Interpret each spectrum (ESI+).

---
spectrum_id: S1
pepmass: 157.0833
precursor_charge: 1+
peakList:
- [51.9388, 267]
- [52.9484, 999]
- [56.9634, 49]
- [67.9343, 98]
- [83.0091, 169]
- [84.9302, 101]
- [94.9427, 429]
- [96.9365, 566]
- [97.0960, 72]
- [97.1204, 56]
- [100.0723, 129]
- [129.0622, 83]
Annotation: Reads as inorganic or metal-containing ion.

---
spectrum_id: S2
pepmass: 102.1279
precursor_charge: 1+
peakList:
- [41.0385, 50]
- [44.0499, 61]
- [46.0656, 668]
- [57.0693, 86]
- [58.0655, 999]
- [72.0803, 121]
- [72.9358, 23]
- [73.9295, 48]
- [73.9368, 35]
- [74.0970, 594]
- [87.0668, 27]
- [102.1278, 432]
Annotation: [M+H]+ of C6H15N, probably Triethylamine, CCN(CC)CC. Likely class: Organonitrogen compounds.
Assigned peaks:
  102.1278 = C6H16N+ precursor
  74.0970 = C4H12N+ (loss of C2H4)
  72.0803 = C4H10N+ (loss of C2H6)
  58.0655 = C3H8N+ (loss of C3H8)
  57.0693 = C4H9+ (loss of C2H7N)
  46.0656 = C2H8N+ (loss of C4H8)
  44.0499 = C2H6N+ (loss of C4H10)
  41.0385 = C3H5+ (loss of C3H11N)
Ranked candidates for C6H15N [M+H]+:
  Triethylamine, CCN(CC)CC (0.80)
  none of these (0.20)

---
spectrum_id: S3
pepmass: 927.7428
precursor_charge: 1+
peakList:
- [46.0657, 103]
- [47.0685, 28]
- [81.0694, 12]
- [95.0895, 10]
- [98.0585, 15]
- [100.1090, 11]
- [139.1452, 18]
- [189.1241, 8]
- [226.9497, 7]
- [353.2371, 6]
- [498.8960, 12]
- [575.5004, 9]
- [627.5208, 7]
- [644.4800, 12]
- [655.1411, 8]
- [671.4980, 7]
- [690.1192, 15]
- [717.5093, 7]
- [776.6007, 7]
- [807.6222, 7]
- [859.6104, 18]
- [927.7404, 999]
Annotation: Tentative composition C59H100NaO6+. The call may need more than this one scan.

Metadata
Sample origin: Homo sapiens
MS platform: 6545 Q-TOF LC/MS
Study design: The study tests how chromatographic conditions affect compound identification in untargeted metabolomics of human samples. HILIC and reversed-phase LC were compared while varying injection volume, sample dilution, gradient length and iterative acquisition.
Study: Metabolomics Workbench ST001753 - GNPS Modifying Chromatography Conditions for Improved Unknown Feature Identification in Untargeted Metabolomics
